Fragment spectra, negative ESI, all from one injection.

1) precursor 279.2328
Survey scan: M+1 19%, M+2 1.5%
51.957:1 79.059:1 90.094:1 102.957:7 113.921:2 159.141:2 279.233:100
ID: Best ion formula, uncertain: C18H31O2-. Elutes at 432 s. Collision energy 40.

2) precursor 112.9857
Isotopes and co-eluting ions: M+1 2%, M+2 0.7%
53.904:15 68.996:100[CF3-] 111.123:17
ID: [M-H]- of C2HF3O2; best candidate, uncertain: Trifluoroacetic acid, O=C(O)C(F)(F)F. Class: Carboxylic acids and derivatives. Estimated probability 0.54. Elutes at 435 s. Collision energy 40.
Chance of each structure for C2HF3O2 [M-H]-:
Trifluoroacetic acid, O=C(O)C(F)(F)F (0.54)
2,2-difluoro-2-hydroxyacetyl fluoride, O=C(F)C(O)(F)F (0.12)
difluoromethyl carbonofluoridate, O=C(F)OC(F)F (0.04)
none of these (0.30)

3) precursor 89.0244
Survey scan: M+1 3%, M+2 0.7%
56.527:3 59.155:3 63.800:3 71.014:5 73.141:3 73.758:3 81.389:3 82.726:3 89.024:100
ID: Composition C3H5O3-; not identified further. A better scan would help confirm this. Elutes at 437 s. Collision energy 40.

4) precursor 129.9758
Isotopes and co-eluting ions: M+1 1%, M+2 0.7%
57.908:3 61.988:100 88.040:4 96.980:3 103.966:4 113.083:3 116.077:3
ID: Likely inorganic or metal-containing ion. A better scan would help confirm this. Estimated probability 0.78. Elutes at 439 s. Collision energy 40.

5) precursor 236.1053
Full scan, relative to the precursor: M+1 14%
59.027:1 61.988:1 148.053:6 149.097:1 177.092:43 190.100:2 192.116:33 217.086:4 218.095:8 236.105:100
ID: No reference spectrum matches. Candidate ion formulas, none certain: C9H19NO4P- (78% of fragment height). Neutral losses: H2O to 218.095, CO2 to 192.116. Elutes at 440 s. Collision energy 40.

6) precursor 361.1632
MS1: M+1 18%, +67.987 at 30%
71.014:8[C3H3O2-] 177.092:4 192.115:9 205.123:3 220.147:39[C14H20O2-•] 221.155:100[C14H21O2-] 236.105:90[C13H16O4-•] 293.176:48[C17H25O4-] 361.162:18[precursor]
ID: [M-H+HCOONa]- of C17H26O4; best candidate, uncertain: CC(C)(C)C1=CC(O)(CCC(=O)O)C=C(C(C)(C)C)C1=O. Another ion of the same compound would help confirm this. Estimated probability 0.62. Elutes at 441 s. Collision energy 40.

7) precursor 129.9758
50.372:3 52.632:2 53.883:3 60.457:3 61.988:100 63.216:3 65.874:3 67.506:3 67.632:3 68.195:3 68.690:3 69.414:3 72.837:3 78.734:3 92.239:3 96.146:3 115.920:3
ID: Likely inorganic or metal-containing ion. A better scan would help confirm this. Estimated probability 0.78. Elutes at 442 s. Collision energy 40.

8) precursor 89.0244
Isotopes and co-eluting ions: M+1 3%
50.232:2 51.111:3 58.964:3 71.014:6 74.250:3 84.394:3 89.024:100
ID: Composition C3H5O3-; not identified further. A better scan would help confirm this. Elutes at 444 s. Collision energy 40.

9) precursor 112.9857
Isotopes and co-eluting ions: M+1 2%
58.197:11 68.996:100[CF3-] 74.039:11 96.970:11
ID: [M-H]- of C2HF3O2; best candidate, uncertain: Trifluoroacetic acid, O=C(O)C(F)(F)F. Class: Carboxylic acids and derivatives. Estimated probability 0.60. Elutes at 445 s. Collision energy 40.
Chance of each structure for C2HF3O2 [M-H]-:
Trifluoroacetic acid, O=C(O)C(F)(F)F (0.60)
2,2-difluoro-2-hydroxyacetyl fluoride, O=C(F)C(O)(F)F (0.10)
3,3,4-trifluorodioxetane, FC1OOC1(F)F (0.04)
none of these (0.26)

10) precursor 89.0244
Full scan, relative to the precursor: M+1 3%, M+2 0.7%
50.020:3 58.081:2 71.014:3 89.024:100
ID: Ion C3H5O3-, likely [M-H]- of C3H6O3; structure open. Elutes at 448 s. Collision energy 40.

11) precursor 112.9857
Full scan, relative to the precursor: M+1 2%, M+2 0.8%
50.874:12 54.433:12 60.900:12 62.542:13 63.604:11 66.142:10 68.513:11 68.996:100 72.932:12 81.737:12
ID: [M-H]- of C2HF3O2; best candidate, uncertain: Trifluoroacetic acid, O=C(O)C(F)(F)F. Much of the strong signal is not assigned to this ion. Elutes at 449 s. Collision energy 40.

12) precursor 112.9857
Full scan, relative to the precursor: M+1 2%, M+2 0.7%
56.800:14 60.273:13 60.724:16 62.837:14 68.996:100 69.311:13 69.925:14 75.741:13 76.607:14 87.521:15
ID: Composition C2F3O2-; not identified further. A better scan would help confirm this. Much of the strong signal is not assigned to this ion. Elutes at 452 s. Collision energy 40.

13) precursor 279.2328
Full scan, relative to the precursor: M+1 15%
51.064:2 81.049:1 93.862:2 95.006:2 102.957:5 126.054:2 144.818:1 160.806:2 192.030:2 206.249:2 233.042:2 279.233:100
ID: Best ion formula, uncertain: C18H31O2-. Elutes at 454 s. Collision energy 40.

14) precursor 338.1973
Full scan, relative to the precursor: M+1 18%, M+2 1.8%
165.976:6 177.092:7[C11H13O2-] 218.094:7 220.147:9 221.155:94[C14H21O2-] 235.121:100[C13H17NO3-•] 301.192:6
ID: Best ion formula, uncertain: C18H28NO5-. A better scan would help confirm this. Estimated probability 0.80. Elutes at 454 s. Collision energy 40.

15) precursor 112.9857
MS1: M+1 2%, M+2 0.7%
62.060:13 68.996:100[CF3-] 85.029:15 106.036:13
ID: [M-H]- of C2HF3O2; best candidate, uncertain: Trifluoroacetic acid, O=C(O)C(F)(F)F. Class: Carboxylic acids and derivatives. Estimated probability 0.60. Elutes at 456 s. Collision energy 40.
Chance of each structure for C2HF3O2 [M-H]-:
Trifluoroacetic acid, O=C(O)C(F)(F)F (0.60)
2,2-difluoro-2-hydroxyacetyl fluoride, O=C(F)C(O)(F)F (0.12)
difluoromethyl carbonofluoridate, O=C(F)OC(F)F (0.04)
none of these (0.24)

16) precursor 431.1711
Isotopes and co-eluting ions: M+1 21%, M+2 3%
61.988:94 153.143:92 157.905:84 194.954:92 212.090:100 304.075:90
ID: Best ion formula, uncertain: C23H27O8-. A better scan would help confirm this. Much of the strong signal is not assigned to this ion. Elutes at 456 s. Collision energy 40.

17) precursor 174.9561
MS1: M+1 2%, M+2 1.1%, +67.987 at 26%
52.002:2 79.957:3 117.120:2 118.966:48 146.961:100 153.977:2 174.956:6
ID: Likely inorganic or metal-containing ion. A better scan would help confirm this. Estimated probability 0.74. Elutes at 456 s. Collision energy 40.

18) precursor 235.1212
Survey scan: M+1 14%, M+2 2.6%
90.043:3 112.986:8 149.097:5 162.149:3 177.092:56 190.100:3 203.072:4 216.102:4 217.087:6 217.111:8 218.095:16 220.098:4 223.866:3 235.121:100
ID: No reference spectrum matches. No formula scored well. Neutral losses: NH3 to 218.095, H2O to 217.111. Elutes at 457 s. Collision energy 40.

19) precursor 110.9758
69.997:2 79.957:23 80.965:2[HO3S-] 90.888:1 95.952:7 110.976:100[precursor]
ID: [M-H]- of CH4O4S; a weak lead is Methyl bisulfate, COS(=O)(=O)O or something close to it. Class: Organic sulfuric acids and derivatives. Estimated probability 0.52. Elutes at 457 s. Collision energy 40.
Chance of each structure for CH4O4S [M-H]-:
Methyl bisulfate, COS(=O)(=O)O (0.48)
none of these (0.52)

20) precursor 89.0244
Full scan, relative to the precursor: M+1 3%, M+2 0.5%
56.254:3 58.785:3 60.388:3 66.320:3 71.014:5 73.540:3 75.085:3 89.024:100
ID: Composition C3H5O3-; not identified further. A better scan would help confirm this. Elutes at 458 s. Collision energy 40.

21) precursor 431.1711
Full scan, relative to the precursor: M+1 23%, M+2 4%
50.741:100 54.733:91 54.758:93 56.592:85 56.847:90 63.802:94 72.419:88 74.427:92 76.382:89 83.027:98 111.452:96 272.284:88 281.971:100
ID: Best ion formula, uncertain: C23H27O8-. A better scan would help confirm this. Much of the strong signal is not assigned to this ion. Elutes at 460 s. Collision energy 40.

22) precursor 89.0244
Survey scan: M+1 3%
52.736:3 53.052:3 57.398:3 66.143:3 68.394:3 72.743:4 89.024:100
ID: Composition C3H5O3-; not identified further. A better scan would help confirm this. Elutes at 461 s. Collision energy 40.

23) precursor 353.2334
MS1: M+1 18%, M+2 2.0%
59.014:11[C2H3O2-] 69.034:10[C4H5O-] 77.032:3 95.050:3[C6H7O-] 127.076:11[C7H11O2-] 139.113:24[C9H15O-] 151.113:12[C10H15O-] 153.092:30[C9H13O2-] 153.128:7[C10H17O-] 177.092:11[C11H13O2-] 181.172:3 183.103:29[C10H15O3-] 195.103:48[C11H15O3-] 206.095:4 213.113:4[C11H17O4-] 333.157:3 335.222:11[C20H31O4-] 353.233:100[precursor]
ID: Probably FA 20:3;O3, C20H34O5, as [M-H]-. Estimated probability 0.80. Elutes at 464 s. Collision energy 40.

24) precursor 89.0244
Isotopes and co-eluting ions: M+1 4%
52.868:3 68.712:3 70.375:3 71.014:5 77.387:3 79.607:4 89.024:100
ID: Composition C3H5O3-; not identified further. A better scan would help confirm this. Elutes at 464 s. Collision energy 40.

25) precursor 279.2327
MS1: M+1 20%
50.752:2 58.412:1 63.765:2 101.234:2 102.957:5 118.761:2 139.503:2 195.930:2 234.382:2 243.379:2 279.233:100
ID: Best ion formula, uncertain: C18H31O2-. A better scan would help confirm this. Elutes at 466 s. Collision energy 40.

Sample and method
Organism or sample type: Mus musculus
Acquired on: Thermo Q Exactive HF hybrid Orbitrap
This injection: material: brown adipose tissue; genotype: wild type; time: 2 days; treatment: cold exposure 4 C; method: negative mode, BEH C18
Title: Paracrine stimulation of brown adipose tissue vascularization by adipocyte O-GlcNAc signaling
